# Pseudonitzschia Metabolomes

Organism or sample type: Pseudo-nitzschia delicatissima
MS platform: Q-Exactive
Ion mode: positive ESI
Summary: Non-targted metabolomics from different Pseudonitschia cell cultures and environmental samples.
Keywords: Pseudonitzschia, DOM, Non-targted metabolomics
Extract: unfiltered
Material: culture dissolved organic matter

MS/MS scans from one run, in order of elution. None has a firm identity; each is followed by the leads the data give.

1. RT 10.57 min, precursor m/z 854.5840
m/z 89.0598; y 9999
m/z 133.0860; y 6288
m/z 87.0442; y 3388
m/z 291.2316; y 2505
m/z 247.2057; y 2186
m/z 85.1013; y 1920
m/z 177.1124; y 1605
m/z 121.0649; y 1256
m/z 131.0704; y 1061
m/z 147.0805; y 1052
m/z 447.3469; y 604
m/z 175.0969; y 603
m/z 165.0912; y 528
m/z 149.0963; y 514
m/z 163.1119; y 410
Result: [M+NH4]+ of C43H80O15; a weak lead is CCCCCCCCCc1ccc(OCCOCCOCCOCCOCCOCCOCCOCCOCCOCCOCCOCCOCCOCCO)cc1 or something close to it. (p = 0.52).
Fragment ions: 447.3469 = C28H47O4+; 291.2316 = C19H31O2+; 247.2057 = C17H27O+; 177.1124 = C8H17O4+; 175.0969 = C8H15O4+; 165.0912 = C10H13O2+; 163.1119 = C11H15O+; 149.0963 = C10H13O+; 147.0805 = C10H11O+; 133.0860 = C6H13O3+; 131.0704 = C6H11O3+; 121.0649 = C8H9O+; 89.0598 = C4H9O2+; 87.0442 = C4H7O2+; 85.1013 = C6H13+
Candidates for C43H80O15 [M+NH4]+, with the chance of each: 0.33 CCCCCCCCCc1ccc(OCCOCCOCCOCCOCCOCCOCCOCCOCCOCCOCCOCCOCCOCCO)cc1; 0.06 CCC(C)CCC(CC)c1ccc(OCCOCCOCCOCCOCCOCCOCCOCCOCCOCCOCCOCCOCCOCCO)cc1; 0.04 CCCCCCC(C)(C)c1ccc(OCCOCCOCCOCCOCCOCCOCCOCCOCCOCCOCCOCCOCCOCCO)cc1; 0.57 something else

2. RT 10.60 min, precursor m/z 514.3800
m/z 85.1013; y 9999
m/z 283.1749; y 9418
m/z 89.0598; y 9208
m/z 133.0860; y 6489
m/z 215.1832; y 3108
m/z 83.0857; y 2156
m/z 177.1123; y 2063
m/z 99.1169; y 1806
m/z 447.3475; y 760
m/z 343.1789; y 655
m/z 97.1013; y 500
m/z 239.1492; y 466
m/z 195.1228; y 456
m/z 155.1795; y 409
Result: Low-mass fragments fit 133.0860 C6H13O3+, 99.1169 C7H15+, 89.0598 C4H9O2+, 85.1013 C6H13+, 83.0857 C6H11+.

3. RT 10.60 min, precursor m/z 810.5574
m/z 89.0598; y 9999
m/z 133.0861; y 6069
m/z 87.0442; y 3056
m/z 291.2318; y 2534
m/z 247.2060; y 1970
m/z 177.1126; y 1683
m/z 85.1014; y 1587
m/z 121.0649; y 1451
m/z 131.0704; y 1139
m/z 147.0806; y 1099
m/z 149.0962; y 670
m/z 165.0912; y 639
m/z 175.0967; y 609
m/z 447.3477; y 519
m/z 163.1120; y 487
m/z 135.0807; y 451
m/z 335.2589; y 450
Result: [M+NH4]+ of C41H76O14; a weak lead is CCCCCCCCCc1ccc(OCCOCCOCCOCCOCCOCCOCCOCCOCCOCCOCCOCCOCCO)cc1 or something close to it. Likely class: Phenol ethers. (p = 0.52).
Fragment ions: 335.2589 = C21H35O3+; 291.2318 = C19H31O2+; 247.2060 = C17H27O+; 177.1126 = C8H17O4+; 175.0967 = C8H15O4+; 165.0912 = C10H13O2+; 163.1120 = C11H15O+; 149.0962 = C10H13O+; 147.0806 = C10H11O+; 135.0807 = C9H11O+; 133.0861 = C6H13O3+; 131.0704 = C6H11O3+; 121.0649 = C8H9O+; 89.0598 = C4H9O2+; 87.0442 = C4H7O2+; 85.1014 = C6H13+
Candidates for C41H76O14 [M+NH4]+, with the chance of each: 0.23 CCCCCCCCCc1ccc(OCCOCCOCCOCCOCCOCCOCCOCCOCCOCCOCCOCCOCCO)cc1; 0.05 CCCCCCC(C)(C)c1ccc(OCCOCCOCCOCCOCCOCCOCCOCCOCCOCCOCCOCCOCCO)cc1; 0.05 CCC(C)CCC(CC)c1ccc(OCCOCCOCCOCCOCCOCCOCCOCCOCCOCCOCCOCCOCCO)cc1; 0.03 CCCCCC(C)(CC)c1ccc(OCCOCCOCCOCCOCCOCCOCCOCCOCCOCCOCCOCCOCCO)cc1; 0.64 something else

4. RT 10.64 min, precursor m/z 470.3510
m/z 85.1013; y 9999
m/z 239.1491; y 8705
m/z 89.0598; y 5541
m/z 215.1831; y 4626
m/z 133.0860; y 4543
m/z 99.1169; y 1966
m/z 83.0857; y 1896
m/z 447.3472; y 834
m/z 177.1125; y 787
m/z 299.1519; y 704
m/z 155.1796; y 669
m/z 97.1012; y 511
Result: Best ion formula, uncertain: C23H52NO6S+. (p = 0.55).
Fragment ions: 299.1519 = C12H27O6S+; 239.1491 = C10H23O6+; 215.1831 = C13H27S+; 155.1796 = C11H23+; 99.1169 = C7H15+; 97.1012 = C7H13+; 85.1013 = C6H13+; 83.0857 = C6H11+

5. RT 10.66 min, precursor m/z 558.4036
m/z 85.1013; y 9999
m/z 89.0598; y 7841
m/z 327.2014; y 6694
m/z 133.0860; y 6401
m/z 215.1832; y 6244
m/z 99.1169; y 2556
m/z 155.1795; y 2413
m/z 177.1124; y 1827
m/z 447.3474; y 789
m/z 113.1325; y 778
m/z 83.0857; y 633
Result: Low-mass fragments fit 155.1795 C11H23+, 133.0860 C6H13O3+, 113.1325 C8H17+, 99.1169 C7H15+, 89.0598 C4H9O2+, 85.1013 C6H13+, 83.0857 C6H11+.

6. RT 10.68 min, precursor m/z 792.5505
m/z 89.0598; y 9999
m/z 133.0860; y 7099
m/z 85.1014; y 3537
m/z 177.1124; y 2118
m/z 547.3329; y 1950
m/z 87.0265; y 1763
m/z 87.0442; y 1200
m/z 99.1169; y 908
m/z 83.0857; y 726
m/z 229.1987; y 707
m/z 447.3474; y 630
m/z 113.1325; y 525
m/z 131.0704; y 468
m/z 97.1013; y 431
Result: Low-mass fragments fit 133.0860 C6H13O3+, 113.1325 C8H17+, 99.1169 C7H15+, 89.0598 C4H9O2+, 87.0442 C4H7O2+, 85.1014 C6H13+, 83.0857 C6H11+.

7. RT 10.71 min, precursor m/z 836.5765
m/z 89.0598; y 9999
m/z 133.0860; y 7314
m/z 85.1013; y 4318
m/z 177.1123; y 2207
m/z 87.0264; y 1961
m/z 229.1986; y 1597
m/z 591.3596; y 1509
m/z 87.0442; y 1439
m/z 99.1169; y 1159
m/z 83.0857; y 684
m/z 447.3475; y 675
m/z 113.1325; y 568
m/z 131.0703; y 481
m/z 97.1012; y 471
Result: Low-mass fragments fit 133.0860 C6H13O3+, 113.1325 C8H17+, 99.1169 C7H15+, 89.0598 C4H9O2+, 87.0442 C4H7O2+, 85.1013 C6H13+, 83.0857 C6H11+.

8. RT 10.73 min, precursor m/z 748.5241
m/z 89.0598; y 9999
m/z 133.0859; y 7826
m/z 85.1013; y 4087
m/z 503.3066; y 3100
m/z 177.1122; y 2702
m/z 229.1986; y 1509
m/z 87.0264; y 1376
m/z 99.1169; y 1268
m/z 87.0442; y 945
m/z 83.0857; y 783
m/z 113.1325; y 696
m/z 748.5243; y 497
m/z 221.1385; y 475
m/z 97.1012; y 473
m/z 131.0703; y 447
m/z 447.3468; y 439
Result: Low-mass fragments fit 133.0859 C6H13O3+, 113.1325 C8H17+, 99.1169 C7H15+, 89.0598 C4H9O2+, 87.0442 C4H7O2+, 85.1013 C6H13+, 83.0857 C6H11+.

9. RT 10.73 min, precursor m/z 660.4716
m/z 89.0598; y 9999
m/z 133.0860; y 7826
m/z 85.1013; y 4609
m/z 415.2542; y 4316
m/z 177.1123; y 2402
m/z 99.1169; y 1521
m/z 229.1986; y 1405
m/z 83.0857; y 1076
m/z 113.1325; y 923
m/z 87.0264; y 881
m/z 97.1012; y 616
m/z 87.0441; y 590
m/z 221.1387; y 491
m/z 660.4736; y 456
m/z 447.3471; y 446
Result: Best ion formula, uncertain: C35H66NO10+. Another ion of the same compound would help confirm this. (p = 0.53).
Fragment ions: 660.4736 = precursor; 415.2542 = C18H39O10+; 113.1325 = C8H17+; 99.1169 = C7H15+; 97.1012 = C7H13+; 87.0441 = C4H7O2+; 85.1013 = C6H13+; 83.0857 = C6H11+

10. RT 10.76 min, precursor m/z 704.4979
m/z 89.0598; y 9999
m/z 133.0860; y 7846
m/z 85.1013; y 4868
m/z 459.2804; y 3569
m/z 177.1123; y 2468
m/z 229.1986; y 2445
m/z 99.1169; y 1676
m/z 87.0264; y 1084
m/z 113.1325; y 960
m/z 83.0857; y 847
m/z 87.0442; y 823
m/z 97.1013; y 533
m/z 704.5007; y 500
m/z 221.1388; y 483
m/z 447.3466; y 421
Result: Best ion formula, uncertain: C37H70NO11+. The call may need more than this one scan. (p = 0.57).
Fragment ions: 704.5007 = precursor; 459.2804 = C20H43O11+; 113.1325 = C8H17+; 99.1169 = C7H15+; 97.1013 = C7H13+; 87.0442 = C4H7O2+; 85.1013 = C6H13+; 83.0857 = C6H11+

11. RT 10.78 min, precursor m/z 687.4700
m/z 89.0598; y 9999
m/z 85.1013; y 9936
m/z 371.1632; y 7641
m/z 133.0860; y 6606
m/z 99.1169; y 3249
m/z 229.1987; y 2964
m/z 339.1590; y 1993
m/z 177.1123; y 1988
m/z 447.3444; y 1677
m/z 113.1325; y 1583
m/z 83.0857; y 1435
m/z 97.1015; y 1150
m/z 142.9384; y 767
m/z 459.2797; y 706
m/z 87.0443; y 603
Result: Low-mass fragments fit 133.0860 C6H13O3+, 113.1325 C8H17+, 99.1169 C7H15+, 97.1015 C7H13+, 89.0598 C4H9O2+, 87.0443 C4H7O2+, 85.1013 C6H13+, 83.0857 C6H11+.

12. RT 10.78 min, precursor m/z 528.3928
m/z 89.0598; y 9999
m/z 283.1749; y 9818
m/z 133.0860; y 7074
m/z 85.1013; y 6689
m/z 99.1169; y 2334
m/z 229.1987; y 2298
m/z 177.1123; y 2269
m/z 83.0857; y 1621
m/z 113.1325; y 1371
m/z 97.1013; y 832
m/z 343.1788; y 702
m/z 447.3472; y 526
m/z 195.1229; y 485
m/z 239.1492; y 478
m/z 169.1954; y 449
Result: Low-mass fragments fit 133.0860 C6H13O3+, 113.1325 C8H17+, 99.1169 C7H15+, 97.1013 C7H13+, 89.0598 C4H9O2+, 85.1013 C6H13+, 83.0857 C6H11+.

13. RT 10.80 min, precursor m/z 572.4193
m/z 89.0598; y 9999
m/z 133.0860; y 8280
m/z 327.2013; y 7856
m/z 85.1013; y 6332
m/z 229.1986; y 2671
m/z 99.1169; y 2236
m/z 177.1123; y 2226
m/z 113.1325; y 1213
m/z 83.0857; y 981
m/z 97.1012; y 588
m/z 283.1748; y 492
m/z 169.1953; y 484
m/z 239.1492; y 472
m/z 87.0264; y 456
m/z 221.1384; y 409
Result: Low-mass fragments fit 133.0860 C6H13O3+, 113.1325 C8H17+, 99.1169 C7H15+, 97.1012 C7H13+, 89.0598 C4H9O2+, 85.1013 C6H13+, 83.0857 C6H11+.

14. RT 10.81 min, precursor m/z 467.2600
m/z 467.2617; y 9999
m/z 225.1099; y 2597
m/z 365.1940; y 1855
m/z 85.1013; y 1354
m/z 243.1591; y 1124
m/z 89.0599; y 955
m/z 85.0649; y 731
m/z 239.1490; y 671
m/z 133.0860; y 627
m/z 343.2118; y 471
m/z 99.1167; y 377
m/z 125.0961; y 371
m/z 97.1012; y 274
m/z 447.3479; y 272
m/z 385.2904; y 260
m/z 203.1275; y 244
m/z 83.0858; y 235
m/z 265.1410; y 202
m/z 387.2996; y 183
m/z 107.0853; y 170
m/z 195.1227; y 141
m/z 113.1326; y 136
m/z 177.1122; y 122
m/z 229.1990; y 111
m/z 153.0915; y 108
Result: Formula candidates: C23H40NaO8+ (90% of fragment height). Low-mass fragments fit 133.0860 C6H13O3+, 125.0961 C8H13O+, 113.1326 C8H17+, 107.0853 C8H11+, 99.1167 C7H15+, 97.1012 C7H13+, 89.0599 C4H9O2+, 85.1013 C6H13+, 85.0649 C5H9O+, 83.0858 C6H11+.

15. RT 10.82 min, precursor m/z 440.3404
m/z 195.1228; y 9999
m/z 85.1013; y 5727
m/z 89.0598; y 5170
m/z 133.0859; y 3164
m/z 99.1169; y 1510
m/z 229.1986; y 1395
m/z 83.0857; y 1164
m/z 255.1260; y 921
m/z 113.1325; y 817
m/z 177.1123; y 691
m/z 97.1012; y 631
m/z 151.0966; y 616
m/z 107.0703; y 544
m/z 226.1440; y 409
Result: Low-mass fragments fit 151.0966 C6H15O4+, 133.0859 C6H13O3+, 113.1325 C8H17+, 107.0703 C4H11O3+, 99.1169 C7H15+, 97.1012 C7H13+, 89.0598 C4H9O2+, 85.1013 C6H13+, 83.0857 C6H11+.

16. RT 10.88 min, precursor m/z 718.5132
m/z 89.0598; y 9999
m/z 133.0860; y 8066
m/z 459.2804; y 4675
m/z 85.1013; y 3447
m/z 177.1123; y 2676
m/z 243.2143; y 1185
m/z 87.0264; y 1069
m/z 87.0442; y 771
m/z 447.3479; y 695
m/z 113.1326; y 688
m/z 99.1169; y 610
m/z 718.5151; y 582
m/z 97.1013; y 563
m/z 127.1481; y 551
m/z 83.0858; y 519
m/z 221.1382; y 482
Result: Low-mass fragments fit 133.0860 C6H13O3+, 127.1481 C9H19+, 113.1326 C8H17+, 99.1169 C7H15+, 97.1013 C7H13+, 89.0598 C4H9O2+, 87.0442 C4H7O2+, 85.1013 C6H13+, 83.0858 C6H11+.

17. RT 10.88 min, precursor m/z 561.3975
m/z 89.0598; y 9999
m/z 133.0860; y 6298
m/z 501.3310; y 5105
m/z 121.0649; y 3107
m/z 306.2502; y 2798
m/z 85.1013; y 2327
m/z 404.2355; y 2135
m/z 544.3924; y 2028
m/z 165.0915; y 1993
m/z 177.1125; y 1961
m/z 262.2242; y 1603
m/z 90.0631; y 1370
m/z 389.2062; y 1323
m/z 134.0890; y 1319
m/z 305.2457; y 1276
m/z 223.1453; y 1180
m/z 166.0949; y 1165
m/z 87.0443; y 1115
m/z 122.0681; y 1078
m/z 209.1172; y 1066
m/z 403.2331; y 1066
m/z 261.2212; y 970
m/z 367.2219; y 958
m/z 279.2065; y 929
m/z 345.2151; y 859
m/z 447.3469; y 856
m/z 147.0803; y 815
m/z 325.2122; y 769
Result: Likely formula C28H58O9 ([M+Na]+, ion C28H58NaO9+). Another ion of the same compound would help confirm this. (p = 0.81).
Fragment ions: 261.2212 = C18H29O+; 209.1172 = C12H17O3+; 177.1125 = C8H17O4+; 165.0915 = C10H13O2+; 147.0803 = C10H11O+; 133.0860 = C6H13O3+; 121.0649 = C8H9O+; 89.0598 = C4H9O2+; 87.0443 = C4H7O2+; 85.1013 = C6H13+

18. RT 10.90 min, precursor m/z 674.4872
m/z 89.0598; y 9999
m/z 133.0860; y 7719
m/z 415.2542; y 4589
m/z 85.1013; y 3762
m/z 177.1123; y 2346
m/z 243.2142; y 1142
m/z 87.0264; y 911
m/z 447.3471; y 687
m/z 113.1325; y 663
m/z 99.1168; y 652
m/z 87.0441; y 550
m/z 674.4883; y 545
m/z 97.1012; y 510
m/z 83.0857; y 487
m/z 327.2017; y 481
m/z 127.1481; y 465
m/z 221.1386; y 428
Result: Low-mass fragments fit 133.0860 C6H13O3+, 113.1325 C8H17+, 99.1168 C7H15+, 97.1012 C7H13+, 89.0598 C4H9O2+, 87.0441 C4H7O2+, 85.1013 C6H13+.

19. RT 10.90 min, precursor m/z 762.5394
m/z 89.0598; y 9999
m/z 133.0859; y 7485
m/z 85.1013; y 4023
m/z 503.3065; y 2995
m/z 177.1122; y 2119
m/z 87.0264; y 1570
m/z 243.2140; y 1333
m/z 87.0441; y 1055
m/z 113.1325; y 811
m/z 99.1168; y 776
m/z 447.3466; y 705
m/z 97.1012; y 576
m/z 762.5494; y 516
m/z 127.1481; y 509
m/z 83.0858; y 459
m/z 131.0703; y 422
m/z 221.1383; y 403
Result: Low-mass fragments fit 133.0859 C6H13O3+, 127.1481 C9H19+, 113.1325 C8H17+, 99.1168 C7H15+, 97.1012 C7H13+, 89.0598 C4H9O2+, 87.0441 C4H7O2+, 85.1013 C6H13+.
